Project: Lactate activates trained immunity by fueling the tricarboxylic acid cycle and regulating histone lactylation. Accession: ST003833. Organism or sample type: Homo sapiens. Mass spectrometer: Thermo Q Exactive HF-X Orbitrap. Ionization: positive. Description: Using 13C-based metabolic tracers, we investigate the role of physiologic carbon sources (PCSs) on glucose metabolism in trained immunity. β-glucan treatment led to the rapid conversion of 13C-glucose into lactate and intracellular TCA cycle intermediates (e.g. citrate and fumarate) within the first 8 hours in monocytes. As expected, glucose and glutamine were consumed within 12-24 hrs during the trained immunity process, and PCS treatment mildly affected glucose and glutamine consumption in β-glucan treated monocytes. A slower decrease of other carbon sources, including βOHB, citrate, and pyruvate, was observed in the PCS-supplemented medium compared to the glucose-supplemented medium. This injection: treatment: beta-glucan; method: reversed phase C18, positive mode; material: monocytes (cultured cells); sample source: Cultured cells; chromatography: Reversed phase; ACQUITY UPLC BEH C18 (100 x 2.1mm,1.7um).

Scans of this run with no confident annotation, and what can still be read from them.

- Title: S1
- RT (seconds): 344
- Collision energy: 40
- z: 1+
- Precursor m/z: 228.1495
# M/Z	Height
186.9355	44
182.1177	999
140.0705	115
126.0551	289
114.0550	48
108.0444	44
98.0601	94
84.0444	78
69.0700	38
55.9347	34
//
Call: No confident formula. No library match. The spectrum may be mixed.

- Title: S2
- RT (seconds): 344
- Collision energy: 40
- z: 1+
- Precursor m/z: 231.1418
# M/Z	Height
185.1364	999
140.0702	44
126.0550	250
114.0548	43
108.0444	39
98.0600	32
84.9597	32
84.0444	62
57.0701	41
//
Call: Mass differences fit CH2O2 to 185.1364. Ranked ion formulas (unconfirmed): C12H23O2S+, score 0.19. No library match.

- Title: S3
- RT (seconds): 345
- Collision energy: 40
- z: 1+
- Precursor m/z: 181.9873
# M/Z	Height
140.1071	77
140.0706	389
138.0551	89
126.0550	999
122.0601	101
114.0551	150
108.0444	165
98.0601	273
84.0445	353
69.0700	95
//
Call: Reads as inorganic or metal-containing ion. A better scan would help confirm this. Confidence 0.78. The spectrum may be mixed.

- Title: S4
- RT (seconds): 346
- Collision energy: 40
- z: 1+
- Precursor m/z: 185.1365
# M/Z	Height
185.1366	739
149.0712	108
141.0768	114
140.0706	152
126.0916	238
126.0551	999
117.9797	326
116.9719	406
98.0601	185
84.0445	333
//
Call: No confident formula. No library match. The spectrum may be mixed.

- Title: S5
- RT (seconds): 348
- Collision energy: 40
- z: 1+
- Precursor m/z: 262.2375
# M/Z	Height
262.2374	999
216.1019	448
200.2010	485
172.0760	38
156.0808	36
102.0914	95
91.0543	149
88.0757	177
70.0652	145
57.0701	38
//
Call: Tentative composition C14H32NO3+. Confidence 0.80.
Candidates, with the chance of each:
- 2-[2-(2-hydroxyethoxy)ethyl-octylamino]ethanol, CCCCCCCCN(CCO)CCOCCO as [M+H]+: 0.15
- 13-methoxytridecanoic acid, COCCCCCCCCCCCCC(=O)O as [M+NH4]+: 0.03
- other: 0.82
Assigned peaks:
- 57.0701 C4H9+
- 70.0652 C4H8N+
- 88.0757 C4H10NO+
- 91.0543 C7H7+
- 102.0914 C5H12NO+
- 200.2010 C12H26NO+ loss of C2H6O2
- 262.2374 C14H32NO3+ precursor

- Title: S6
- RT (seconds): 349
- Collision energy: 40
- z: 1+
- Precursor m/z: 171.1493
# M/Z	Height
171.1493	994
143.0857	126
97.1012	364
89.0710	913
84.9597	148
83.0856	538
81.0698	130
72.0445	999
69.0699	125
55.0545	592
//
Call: C9H19N2O+; most likely C9H18N2O as [M+H]+. No structure assigned. Confidence 0.86.
Candidates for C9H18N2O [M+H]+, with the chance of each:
- 3-Cyclohexyl-1,1-dimethylurea, CN(C)C(=O)NC1CCCCC1: 0.46
- other: 0.54
Assigned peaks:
- 55.0545 C4H7+
- 69.0699 C5H9+
- 72.0445 C3H6NO+ loss of C6H13N
- 81.0698 C6H9+ loss of C3H10N2O
- 83.0856 C6H11+ loss of C3H8N2O
- 89.0710 C3H9N2O+ loss of C6H10
- 97.1012 C7H13+ loss of C2H6N2O
- 171.1493 C9H19N2O+ precursor

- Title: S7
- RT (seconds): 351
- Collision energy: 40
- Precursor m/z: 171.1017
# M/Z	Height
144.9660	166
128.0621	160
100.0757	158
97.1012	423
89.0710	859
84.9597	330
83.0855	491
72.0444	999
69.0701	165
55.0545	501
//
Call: Composition C9H15O3+; not identified further. The spectrum may be mixed.

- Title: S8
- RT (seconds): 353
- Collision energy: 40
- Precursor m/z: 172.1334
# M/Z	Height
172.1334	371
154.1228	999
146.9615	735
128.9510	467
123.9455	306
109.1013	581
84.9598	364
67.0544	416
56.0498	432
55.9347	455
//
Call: Tentatively gabapentin, NCC1(CC(=O)O)CCCCC1 (C9H17NO2, [M+H]+). Confidence 0.58.
Candidates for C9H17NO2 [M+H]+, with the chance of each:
- gabapentin, NCC1(CC(=O)O)CCCCC1: 0.58
- 3-(aminomethyl)-6-methylhept-4-enoic acid, CC(C)C=CC(CN)CC(=O)O: 0.10
- other: 0.32
Assigned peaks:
- 56.0498 C3H6N+
- 67.0544 C5H7+
- 109.1013 C8H13+ loss of CH5NO2
- 154.1228 C9H16NO+ loss of H2O
- 172.1334 C9H18NO2+ precursor
